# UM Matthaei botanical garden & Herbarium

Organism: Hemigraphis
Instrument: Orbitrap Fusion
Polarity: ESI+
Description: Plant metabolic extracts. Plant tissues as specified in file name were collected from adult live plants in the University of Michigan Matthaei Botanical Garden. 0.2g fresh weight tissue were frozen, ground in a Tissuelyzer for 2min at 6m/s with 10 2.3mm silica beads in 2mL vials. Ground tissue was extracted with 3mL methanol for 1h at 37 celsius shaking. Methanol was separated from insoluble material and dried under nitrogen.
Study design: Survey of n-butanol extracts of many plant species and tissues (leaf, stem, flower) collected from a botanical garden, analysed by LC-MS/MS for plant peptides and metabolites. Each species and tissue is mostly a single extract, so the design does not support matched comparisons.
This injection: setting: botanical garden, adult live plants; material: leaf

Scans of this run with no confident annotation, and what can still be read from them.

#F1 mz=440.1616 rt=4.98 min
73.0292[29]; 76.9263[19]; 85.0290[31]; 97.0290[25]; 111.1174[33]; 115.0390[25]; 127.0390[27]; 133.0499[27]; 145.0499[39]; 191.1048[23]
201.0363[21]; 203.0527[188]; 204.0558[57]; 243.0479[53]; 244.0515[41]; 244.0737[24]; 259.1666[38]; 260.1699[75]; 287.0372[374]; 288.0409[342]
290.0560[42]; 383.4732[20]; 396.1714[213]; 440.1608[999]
Mass differences fit CO2 to 396.1714. Fragments with one fitting formula: 115.0390 C5H7O3+, 111.1174 C8H15+, 97.0290 C5H5O2+, 85.0290 C4H5O2+, 73.0292 C3H5O2+. No confident formula. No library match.

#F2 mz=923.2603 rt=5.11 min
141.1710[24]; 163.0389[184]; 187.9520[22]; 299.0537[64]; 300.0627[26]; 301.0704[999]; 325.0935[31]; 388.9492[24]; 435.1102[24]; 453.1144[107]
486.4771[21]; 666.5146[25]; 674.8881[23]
Best ion formula, uncertain: C43H48NaO21+. Another ion of the same compound would help confirm this.
Assigned peaks: 163.0389 C9H7O3+; 299.0537 C14H12NaO6+; 301.0704 C16H13O6+

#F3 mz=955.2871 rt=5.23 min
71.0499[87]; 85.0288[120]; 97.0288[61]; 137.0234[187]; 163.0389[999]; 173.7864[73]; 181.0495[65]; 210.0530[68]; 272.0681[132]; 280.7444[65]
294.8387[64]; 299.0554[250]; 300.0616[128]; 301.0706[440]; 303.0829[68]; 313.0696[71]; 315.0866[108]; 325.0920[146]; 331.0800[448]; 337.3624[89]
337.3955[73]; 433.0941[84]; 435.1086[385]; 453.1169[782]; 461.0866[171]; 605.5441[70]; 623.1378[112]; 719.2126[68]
Best ion formula, uncertain: C44H52NaO22+. Another ion of the same compound would help confirm this.
Assigned peaks: 71.0499 C4H7O+; 85.0288 C4H5O2+; 97.0288 C5H5O2+; 137.0234 C7H5O3+; 163.0389 C9H7O3+; 181.0495 C9H9O4+; 272.0681 C15H12O5+•; 299.0554 C16H11O6+; 301.0706 C16H13O6+; 303.0829 C14H16NaO6+; 315.0866 C17H15O6+; 325.0920 C15H17O8+; 435.1086 C24H19O8+; 719.2126 C41H35O12+

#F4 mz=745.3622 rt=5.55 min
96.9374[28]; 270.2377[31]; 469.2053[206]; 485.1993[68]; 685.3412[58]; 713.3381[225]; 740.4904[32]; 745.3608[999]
Mass differences fit CH4O to 713.3381, C2H4O2 to 685.3412. No confident formula. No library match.

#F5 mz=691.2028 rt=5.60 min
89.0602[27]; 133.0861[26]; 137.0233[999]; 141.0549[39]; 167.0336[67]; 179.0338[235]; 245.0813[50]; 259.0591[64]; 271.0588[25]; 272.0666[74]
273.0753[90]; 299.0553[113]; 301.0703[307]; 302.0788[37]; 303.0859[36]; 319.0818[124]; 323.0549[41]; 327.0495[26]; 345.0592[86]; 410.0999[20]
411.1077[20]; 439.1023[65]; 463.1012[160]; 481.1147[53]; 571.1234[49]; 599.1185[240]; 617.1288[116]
No confident formula. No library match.

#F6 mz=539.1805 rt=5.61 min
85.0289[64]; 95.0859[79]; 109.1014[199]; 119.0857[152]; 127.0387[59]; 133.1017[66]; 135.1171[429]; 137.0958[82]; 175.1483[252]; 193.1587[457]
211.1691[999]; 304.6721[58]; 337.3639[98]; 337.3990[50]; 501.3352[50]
C22H35O13S+; most likely C22H34O13S as [M+H]+. No structure assigned. Class: Fatty Acyls.
Assigned peaks: 85.0289 C4H5O2+; 95.0859 C7H11+; 109.1014 C8H13+; 119.0857 C9H11+; 127.0387 C6H7O3+; 133.1017 C10H13+; 135.1171 C10H15+; 137.0958 C9H13O+; 175.1483 C13H19+; 193.1587 C13H21O+; 211.1691 C13H23O2+

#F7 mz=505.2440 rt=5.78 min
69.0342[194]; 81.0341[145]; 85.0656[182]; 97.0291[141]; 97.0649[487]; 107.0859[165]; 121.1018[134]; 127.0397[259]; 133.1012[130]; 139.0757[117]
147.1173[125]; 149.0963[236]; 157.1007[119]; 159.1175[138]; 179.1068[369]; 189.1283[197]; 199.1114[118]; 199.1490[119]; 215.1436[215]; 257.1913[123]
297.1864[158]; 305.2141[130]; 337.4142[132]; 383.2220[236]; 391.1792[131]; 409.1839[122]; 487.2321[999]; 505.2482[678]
Formula candidates: C27H37O9+, score 0.80; C28H33N4O5+, score 0.12. If C27H37O9+: fragments: 487.2321 C27H35O8+, 383.2220 C24H31O4+, 297.1864 C20H25O2+, 257.1913 C18H25O+, 215.1436 C15H19O+, 199.1490 C15H19+, 199.1114 C14H15O+, 189.1283 C13H17O+, 179.1068 C11H15O2+, 159.1175 C12H15+, 157.1007 C12H13+, 149.0963 C10H13O+, 147.1173 C11H15+, 139.0757 C8H11O2+, 133.1012 C10H13+, 127.0397 C6H7O3+, 121.1018 C9H13+, 107.0859 C8H11+, 97.0649 C6H9O+, 97.0291 C5H5O2+, 85.0656 C5H9O+, 81.0341 C5H5O+, 69.0342 C4H5O+. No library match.

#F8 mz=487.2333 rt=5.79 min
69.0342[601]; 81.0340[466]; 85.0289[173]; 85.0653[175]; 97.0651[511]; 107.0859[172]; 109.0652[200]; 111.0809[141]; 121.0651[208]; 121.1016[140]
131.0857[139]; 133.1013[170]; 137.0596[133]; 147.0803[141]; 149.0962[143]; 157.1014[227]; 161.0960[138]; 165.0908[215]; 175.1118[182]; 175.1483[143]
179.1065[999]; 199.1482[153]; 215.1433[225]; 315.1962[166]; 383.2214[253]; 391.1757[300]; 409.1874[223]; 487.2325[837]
Best ion formula, uncertain: C27H35O8+.
Assigned peaks: 69.0342 C4H5O+; 81.0340 C5H5O+; 85.0289 C4H5O2+; 85.0653 C5H9O+; 97.0651 C6H9O+; 107.0859 C8H11+; 109.0652 C7H9O+; 111.0809 C7H11O+; 121.0651 C8H9O+; 121.1016 C9H13+; 131.0857 C10H11+; 133.1013 C10H13+; 137.0596 C8H9O2+; 147.0803 C10H11O+; 149.0962 C10H13O+; 157.1014 C12H13+; 161.0960 C11H13O+; 165.0908 C10H13O2+; 175.1118 C12H15O+; 175.1483 C13H19+; 179.1065 C11H15O2+; 199.1482 C15H19+; 215.1433 C15H19O+; 315.1962 C20H27O3+; 383.2214 C24H31O4+; 391.1757 C21H27O7+; 409.1874 C21H29O8+; 487.2325 C27H35O8+ (precursor)

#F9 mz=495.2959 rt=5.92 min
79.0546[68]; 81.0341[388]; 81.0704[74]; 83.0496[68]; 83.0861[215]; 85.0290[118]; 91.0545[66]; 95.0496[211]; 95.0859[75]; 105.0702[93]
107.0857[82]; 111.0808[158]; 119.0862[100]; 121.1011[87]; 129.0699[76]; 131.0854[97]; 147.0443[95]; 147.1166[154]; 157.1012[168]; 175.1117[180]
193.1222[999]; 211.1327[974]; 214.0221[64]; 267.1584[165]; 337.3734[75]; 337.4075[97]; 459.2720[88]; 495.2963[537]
Best ion formula, uncertain: C27H43O8+.
Assigned peaks: 79.0546 C6H7+; 81.0341 C5H5O+; 81.0704 C6H9+; 83.0496 C5H7O+; 83.0861 C6H11+; 85.0290 C4H5O2+; 91.0545 C7H7+; 95.0496 C6H7O+; 95.0859 C7H11+; 105.0702 C8H9+; 107.0857 C8H11+; 111.0808 C7H11O+; 119.0862 C9H11+; 121.1011 C9H13+; 129.0699 C10H9+; 131.0854 C10H11+; 147.0443 C9H7O2+; 147.1166 C11H15+; 157.1012 C12H13+; 175.1117 C12H15O+; 193.1222 C12H17O2+; 211.1327 C12H19O3+; 267.1584 C15H23O4+; 495.2963 C27H43O8+ (precursor)

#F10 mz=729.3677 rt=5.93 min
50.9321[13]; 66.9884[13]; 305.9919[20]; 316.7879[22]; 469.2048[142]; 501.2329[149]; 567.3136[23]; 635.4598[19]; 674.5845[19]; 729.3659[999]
Mass differences fit C6H10O5 to 567.3136. Formula candidates: C34H58NaO15+, score 0.43. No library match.

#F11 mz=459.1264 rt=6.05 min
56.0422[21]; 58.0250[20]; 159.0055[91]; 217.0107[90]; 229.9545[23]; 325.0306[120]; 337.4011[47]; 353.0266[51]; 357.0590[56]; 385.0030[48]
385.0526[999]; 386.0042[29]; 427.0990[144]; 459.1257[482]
Best ion formula, uncertain: C21H24NaO10+.
Assigned peaks: 159.0055 C7H4NaO3+; 217.0107 C9H6NaO5+; 325.0306 C15H10NaO7+; 385.0526 C17H14NaO9+; 427.0990 C20H20NaO9+; 459.1257 C21H24NaO10+ (precursor)

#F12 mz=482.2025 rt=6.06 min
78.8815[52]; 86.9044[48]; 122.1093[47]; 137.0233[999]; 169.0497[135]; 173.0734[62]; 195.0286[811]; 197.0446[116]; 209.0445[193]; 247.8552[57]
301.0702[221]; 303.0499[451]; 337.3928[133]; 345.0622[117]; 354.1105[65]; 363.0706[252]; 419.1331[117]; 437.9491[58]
C23H32NO10+; most likely C23H28O10 as [M+NH4]+. No structure assigned. This scan alone may not settle the call.
Assigned peaks: 137.0233 C7H5O3+; 169.0497 C8H9O4+; 195.0286 C9H7O5+; 197.0446 C9H9O5+; 209.0445 C10H9O5+; 419.1331 C21H23O9+

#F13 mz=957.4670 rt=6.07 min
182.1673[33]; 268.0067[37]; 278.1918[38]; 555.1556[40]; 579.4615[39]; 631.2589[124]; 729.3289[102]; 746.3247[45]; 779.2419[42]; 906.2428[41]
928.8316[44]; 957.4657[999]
Best ion formula, uncertain: C47H73O20+. Another ion of the same compound would help confirm this.
Assigned peaks: 268.0067 C7H8O11+•; 555.1556 C21H31O17+; 579.4615 C35H63O6+; 631.2589 C29H43O15+; 746.3247 C31H54O20+•; 957.4657 C47H73O20+ (precursor)

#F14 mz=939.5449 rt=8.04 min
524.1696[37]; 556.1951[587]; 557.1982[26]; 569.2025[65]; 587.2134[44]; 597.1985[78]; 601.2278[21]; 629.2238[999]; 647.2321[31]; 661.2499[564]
Best ion formula, uncertain: C49H80NO16+. What was isolated is the M+1 isotope of that ion.
